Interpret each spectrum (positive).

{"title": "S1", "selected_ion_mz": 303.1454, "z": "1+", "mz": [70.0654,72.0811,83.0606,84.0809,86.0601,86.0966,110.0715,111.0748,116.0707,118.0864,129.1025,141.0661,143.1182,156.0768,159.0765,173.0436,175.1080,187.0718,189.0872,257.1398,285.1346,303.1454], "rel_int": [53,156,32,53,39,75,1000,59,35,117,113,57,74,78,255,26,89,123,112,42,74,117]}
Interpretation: [M+H]+ of C15H18N4O3; a weak lead is Histidinyl-Phenylalanine, NC(Cc1cnc[nH]1)C(=O)NC(Cc1ccccc1)C(=O)O or something close to it. Class: Carboxylic acids and derivatives. Estimated probability 0.51. RT = 0.4 min.
Structure candidates for C15H18N4O3 [M+H]+, most likely first: Histidinyl-Phenylalanine, NC(Cc1cnc[nH]1)C(=O)NC(Cc1ccccc1)C(=O)O: 0.14 | Phe-his, NC(Cc1ccccc1)C(=O)NC(Cc1cnc[nH]1)C(=O)O: 0.06 | none of these: 0.80
Peak assignments: 303.1454 C15H19N4O3+ (precursor) | 285.1346 C15H17N4O2+ (loss of H2O) | 257.1398 C14H17N4O+ (loss of CH2O2) | 175.1080 C7H15N2O3+ (loss of C8H4N2) | 159.0765 C6H11N2O3+ (loss of C9H8N2) | 156.0768 C6H10N3O2+ (loss of C9H9NO) | 143.1182 C7H15N2O+ (loss of C8H4N2O2) | 141.0661 C6H9N2O2+ (loss of C9H10N2O) | 129.1025 C6H13N2O+ (loss of C9H6N2O2) | 118.0864 C5H12NO2+ (loss of C10H7N3O) | 110.0715 C5H8N3+ (loss of C10H11NO3) | 86.0966 C5H12N+ | 84.0809 C5H10N+ | 72.0811 C4H10N+ | 70.0654 C4H8N+

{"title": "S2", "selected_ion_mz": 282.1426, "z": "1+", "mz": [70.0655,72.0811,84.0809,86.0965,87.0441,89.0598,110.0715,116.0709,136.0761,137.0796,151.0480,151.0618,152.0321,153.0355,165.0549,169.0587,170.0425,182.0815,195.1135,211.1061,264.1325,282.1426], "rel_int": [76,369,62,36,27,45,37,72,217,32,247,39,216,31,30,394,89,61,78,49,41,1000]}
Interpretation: Likely formula C11H21N3O4 ([M+Na]+, ion C11H21N3NaO4+). This ion alone may not settle the call. Estimated probability 0.88. RT = 0.6 min.
Peak assignments: 282.1426 C11H21N3NaO4+ (precursor) | 264.1325 C11H19N3NaO3+ (loss of H2O) | 211.1061 C8H16N2NaO3+ (loss of C3H5NO) | 195.1135 C10H15N2O2+ (loss of CH6NNaO2) | 182.0815 C9H12NO3+ (loss of C2H9N2NaO) | 170.0425 C5H9NNaO4+ (loss of C6H12N2) | 169.0587 C5H10N2NaO3+ (loss of C6H11NO) | 165.0549 C9H9O3+ (loss of C2H12N3NaO) | 152.0321 C5H7NNaO3+ (loss of C6H14N2O) | 151.0480 C5H8N2NaO2+ (loss of C6H13NO2) | 136.0761 C8H10NO+ (loss of C3H11N2NaO3) | 116.0709 C5H10NO2+ (loss of C6H11N2NaO2) | 110.0715 C5H8N3+ (loss of C6H13NaO4) | 89.0598 C4H9O2+ (loss of C7H12N3NaO2) | 87.0441 C4H7O2+ (loss of C7H14N3NaO2) | 86.0965 C5H12N+ (loss of C6H9N2NaO4) | 84.0809 C5H10N+ (loss of C6H11N2NaO4) | 72.0811 C4H10N+ | 70.0655 C4H8N+

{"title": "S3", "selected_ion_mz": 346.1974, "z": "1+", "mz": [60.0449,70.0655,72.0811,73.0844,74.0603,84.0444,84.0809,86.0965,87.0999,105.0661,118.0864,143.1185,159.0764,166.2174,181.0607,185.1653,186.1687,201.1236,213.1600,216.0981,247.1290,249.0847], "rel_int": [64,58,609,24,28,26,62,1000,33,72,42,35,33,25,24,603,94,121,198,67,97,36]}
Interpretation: Likely formula C15H27N3O6 ([M+H]+, ion C15H28N3O6+). Class: Polypeptides. Estimated probability 0.99. RT = 0.7 min.
Structure candidates for C15H27N3O6 [M+H]+, most likely first: Val-Leu-Asp, CC(C)CC(NC(=O)C(N)C(C)C)C(=O)NC(CC(=O)O)C(=O)O: 0.11 | Val-Ile-Asp, CCC(C)C(NC(=O)C(N)C(C)C)C(=O)NC(CC(=O)O)C(=O)O: 0.05 | Leu-Val-Asp, CC(C)CC(N)C(=O)NC(C(=O)NC(CC(=O)O)C(=O)O)C(C)C: 0.03 | none of these: 0.81
Peak assignments: 247.1290 C10H19N2O5+ (loss of C5H9NO) | 216.0981 C8H14N3O4+ (loss of C7H14O2) | 213.1600 C11H21N2O2+ (loss of C4H7NO4) | 201.1236 C9H17N2O3+ (loss of C6H11NO3) | 185.1653 C10H21N2O+ (loss of C5H7NO5) | 118.0864 C5H12NO2+ | 105.0661 C3H9N2O2+ | 86.0965 C5H12N+ | 84.0809 C5H10N+ | 72.0811 C4H10N+ | 70.0655 C4H8N+ | 60.0449 C2H6NO+

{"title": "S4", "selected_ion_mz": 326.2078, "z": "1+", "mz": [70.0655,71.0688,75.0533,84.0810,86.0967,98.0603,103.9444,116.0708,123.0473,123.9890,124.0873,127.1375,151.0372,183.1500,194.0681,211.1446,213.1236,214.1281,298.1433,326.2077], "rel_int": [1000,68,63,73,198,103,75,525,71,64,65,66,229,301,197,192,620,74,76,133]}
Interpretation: [M+H]+ of C16H27N3O4; a weak lead is Ile-Pro-Pro, CCC(C)C(N)C(=O)N1CCCC1C(=O)N1CCCC1C(=O)O or something close to it. Class: Polypeptides. Estimated probability 0.54. RT = 0.7 min.
Structure candidates for C16H27N3O4 [M+H]+, most likely first: Ile-Pro-Pro, CCC(C)C(N)C(=O)N1CCCC1C(=O)N1CCCC1C(=O)O: 0.54 | Leu-Pro-Pro, CC(C)CC(N)C(=O)N1CCCC1C(=O)N1CCCC1C(=O)O: 0.13 | none of these: 0.33
Peak assignments: 326.2077 C16H28N3O4+ (precursor) | 213.1236 C10H17N2O3+ (loss of C6H11NO) | 211.1446 C11H19N2O2+ (loss of C5H9NO2) | 194.0681 C9H10N2O3+• | 183.1500 C10H19N2O+ (loss of C6H9NO3) | 151.0372 C6H5N3O2+• | 124.0873 C6H10N3+ | 116.0708 C5H10NO2+ | 98.0603 C5H8NO+ | 86.0967 C5H12N+ | 84.0810 C5H10N+ | 70.0655 C4H8N+

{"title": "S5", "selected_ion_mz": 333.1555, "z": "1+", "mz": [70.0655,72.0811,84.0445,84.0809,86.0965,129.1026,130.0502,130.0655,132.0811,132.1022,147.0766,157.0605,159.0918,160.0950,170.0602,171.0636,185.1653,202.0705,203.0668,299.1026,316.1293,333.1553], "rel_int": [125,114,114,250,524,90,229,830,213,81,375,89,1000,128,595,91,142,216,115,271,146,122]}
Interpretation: [M+H]+ of C16H20N4O4; a weak lead is tryptophylglutamine, NC(=O)CCC(NC(=O)C(N)Cc1c[nH]c2ccccc12)C(=O)O or something close to it. Class: Carboxylic acids and derivatives. Estimated probability 0.52. RT = 0.7 min.
Structure candidates for C16H20N4O4 [M+H]+, most likely first: tryptophylglutamine, NC(=O)CCC(NC(=O)C(N)Cc1c[nH]c2ccccc12)C(=O)O: 0.52 | Tryptophyl-Gamma-glutamate, NC(CCC(=O)NC(=O)C(N)Cc1c[nH]c2ccccc12)C(=O)O: 0.03 | none of these: 0.45
Peak assignments: 333.1553 C16H21N4O4+ (precursor) | 316.1293 C16H18N3O4+ (loss of NH3) | 202.0705 C6H10N4O4+• | 170.0602 C11H8NO+ (loss of C5H13N3O3) | 159.0918 C10H11N2+ (loss of C6H10N2O4) | 157.0605 C6H9N2O3+ (loss of C10H12N2O) | 147.0766 C5H11N2O3+ (loss of C11H10N2O) | 132.1022 C6H14NO2+ | 132.0811 C9H10N+ | 130.0655 C9H8N+ | 130.0502 C5H8NO3+ | 129.1026 C6H13N2O+ | 86.0965 C5H12N+ | 84.0809 C5H10N+ | 84.0445 C4H6NO+ | 72.0811 C4H10N+ | 70.0655 C4H8N+

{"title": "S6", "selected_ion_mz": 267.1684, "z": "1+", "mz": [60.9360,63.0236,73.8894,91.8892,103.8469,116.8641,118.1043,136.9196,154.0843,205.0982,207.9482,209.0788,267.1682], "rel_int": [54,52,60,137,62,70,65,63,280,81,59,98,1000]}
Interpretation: Composition C12H24N2NaO3+; not identified further. This ion alone may not settle the call. RT = 2.1 min

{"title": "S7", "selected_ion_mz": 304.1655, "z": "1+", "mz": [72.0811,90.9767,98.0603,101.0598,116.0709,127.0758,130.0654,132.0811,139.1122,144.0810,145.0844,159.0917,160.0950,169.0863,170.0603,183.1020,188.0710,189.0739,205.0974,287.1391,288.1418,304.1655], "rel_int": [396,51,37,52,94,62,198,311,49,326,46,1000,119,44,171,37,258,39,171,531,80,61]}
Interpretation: [M+H]+ of C16H21N3O3; probably Val-trp, CC(C)C(N)C(=O)NC(Cc1c[nH]c2ccccc12)C(=O)O or a near isomer. Class: Carboxylic acids and derivatives. Estimated probability 0.72. RT = 2.3 min.
Structure candidates for C16H21N3O3 [M+H]+, most likely first: Val-trp, CC(C)C(N)C(=O)NC(Cc1c[nH]c2ccccc12)C(=O)O: 0.72 | tryptophylvaline, CC(C)C(NC(=O)C(N)Cc1c[nH]c2ccccc12)C(=O)O: 0.04 | 2-(2-aminopentanoylamino)-3-(1H-indol-3-yl)propanoic acid, CCCC(N)C(=O)NC(Cc1c[nH]c2ccccc12)C(=O)O: 0.03 | none of these: 0.21
Peak assignments: 304.1655 C16H22N3O3+ (precursor) | 287.1391 C16H19N2O3+ (loss of NH3) | 205.0974 C11H13N2O2+ (loss of C5H9NO) | 188.0710 C11H10NO2+ (loss of C5H12N2O) | 170.0603 C11H8NO+ (loss of C5H14N2O2) | 169.0863 C9H13O3+ (loss of C7H9N3) | 159.0917 C10H11N2+ (loss of C6H11NO3) | 144.0810 C10H10N+ (loss of C6H12N2O3) | 139.1122 C9H15O+ (loss of C7H7N3O2) | 132.0811 C9H10N+ (loss of C7H12N2O3) | 130.0654 C9H8N+ (loss of C7H14N2O3) | 127.0758 C7H11O2+ (loss of C9H11N3O) | 116.0709 C5H10NO2+ (loss of C11H12N2O) | 101.0598 C5H9O2+ | 72.0811 C4H10N+

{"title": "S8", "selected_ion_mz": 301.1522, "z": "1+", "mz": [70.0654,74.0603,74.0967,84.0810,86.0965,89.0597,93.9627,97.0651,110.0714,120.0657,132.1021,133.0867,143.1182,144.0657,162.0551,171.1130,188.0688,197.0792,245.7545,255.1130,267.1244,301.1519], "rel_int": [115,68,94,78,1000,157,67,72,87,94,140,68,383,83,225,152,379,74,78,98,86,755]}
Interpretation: Likely formula C15H22N2O3 ([M+Na]+, ion C15H22N2NaO3+). Class: Carboxylic acids and derivatives. This ion alone may not settle the call. Estimated probability 0.86. RT = 2.6 min.
Peak assignments: 301.1519 C15H22N2NaO3+ (precursor) | 188.0688 C9H11NNaO2+ (loss of C6H11NO) | 171.1130 C8H15N2O2+ (loss of C7H7NaO) | 162.0551 C9H8NO2+ (loss of C6H14NNaO) | 144.0657 C6H10NO3+ (loss of C9H12NNa) | 143.1182 C7H15N2O+ (loss of C8H7NaO2) | 132.1021 C6H14NO2+ (loss of C9H8NNaO) | 120.0657 C4H10NO3+ (loss of C11H12NNa) | 97.0651 C6H9O+ | 86.0965 C5H12N+ | 84.0810 C5H10N+ | 74.0967 C4H12N+ | 74.0603 C3H8NO+ | 70.0654 C4H8N+

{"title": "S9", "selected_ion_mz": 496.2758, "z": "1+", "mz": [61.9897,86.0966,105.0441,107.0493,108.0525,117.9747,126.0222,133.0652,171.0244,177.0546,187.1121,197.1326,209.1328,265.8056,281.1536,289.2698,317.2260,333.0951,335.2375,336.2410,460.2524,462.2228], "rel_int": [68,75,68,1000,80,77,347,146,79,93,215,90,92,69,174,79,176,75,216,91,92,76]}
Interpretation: By mass alone: 107.0493 C7H7O+, 86.0966 C5H12N+. RT = 3.0 min

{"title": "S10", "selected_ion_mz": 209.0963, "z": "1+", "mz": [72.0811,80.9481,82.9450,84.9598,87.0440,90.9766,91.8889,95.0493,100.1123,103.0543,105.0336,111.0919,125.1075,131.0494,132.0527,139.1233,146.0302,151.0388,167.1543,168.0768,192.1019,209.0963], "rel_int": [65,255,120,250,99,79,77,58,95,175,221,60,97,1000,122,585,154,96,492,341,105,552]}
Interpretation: Likely formula C15H12O ([M+H]+, ion C15H13O+). Much of the strong signal is not assigned to this ion. RT = 5.1 min

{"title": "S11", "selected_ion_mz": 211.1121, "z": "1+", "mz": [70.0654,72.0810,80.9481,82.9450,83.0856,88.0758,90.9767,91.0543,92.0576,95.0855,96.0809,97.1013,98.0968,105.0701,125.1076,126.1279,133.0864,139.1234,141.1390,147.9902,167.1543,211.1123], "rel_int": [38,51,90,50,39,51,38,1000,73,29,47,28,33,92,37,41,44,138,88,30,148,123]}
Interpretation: Likely formula C15H14O ([M+H]+, ion C15H15O+). Estimated probability 0.89. RT = 5.2 min.
Structure candidates, most likely first: Dihydrochalcone, O=C(CCc1ccccc1)c1ccccc1 as [M+H]+: 0.11 | Nabumetone, COc1ccc2cc(CCC(C)=O)ccc2c1 as [M+H-H2O]+: 0.04 | none of these: 0.85
Peak assignments: 211.1123 C15H15O+ (precursor) | 105.0701 C8H9+ (loss of C7H6O) | 91.0543 C7H7+ (loss of C8H8O)

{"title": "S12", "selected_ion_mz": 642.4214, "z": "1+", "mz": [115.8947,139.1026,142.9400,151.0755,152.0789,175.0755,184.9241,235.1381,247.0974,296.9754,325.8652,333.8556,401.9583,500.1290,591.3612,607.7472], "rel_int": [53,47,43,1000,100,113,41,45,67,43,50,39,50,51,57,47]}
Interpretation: Ranked ion formulas (unconfirmed): C34H60NO10+, score 0.13. RT = 5.2 min

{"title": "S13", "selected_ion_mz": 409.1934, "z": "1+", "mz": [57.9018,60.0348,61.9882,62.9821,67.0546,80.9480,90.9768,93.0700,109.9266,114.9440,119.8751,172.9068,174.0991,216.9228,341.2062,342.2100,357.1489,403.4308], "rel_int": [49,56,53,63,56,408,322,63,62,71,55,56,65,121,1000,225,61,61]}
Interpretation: By mass alone: 93.0700 C7H9+, 67.0546 C5H7+. RT = 5.9 min

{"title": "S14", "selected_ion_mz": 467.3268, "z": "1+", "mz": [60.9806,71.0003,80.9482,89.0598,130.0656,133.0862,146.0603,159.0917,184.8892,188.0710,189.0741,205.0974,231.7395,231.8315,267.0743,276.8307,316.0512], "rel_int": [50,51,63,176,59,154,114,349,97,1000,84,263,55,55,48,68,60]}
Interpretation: Tentatively the lipid FA 18:2 amide of tryptophan (C29H42N2O3, [M+H]+). Estimated probability 0.62. RT = 6.5 min.
Peak assignments: 205.0974 C11H13N2O2+ | 188.0710 C11H10NO2+ | 159.0917 C10H11N2+ | 146.0603 C9H8NO+ | 130.0656 C9H8N+

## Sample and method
Sample origin: Mus musculus
MS platform: Q Exactive
Treatment: mono-colonized with Fusobacterium mortiforum
Material: feces
Project: Mono-Colonized GF Reporter Mice
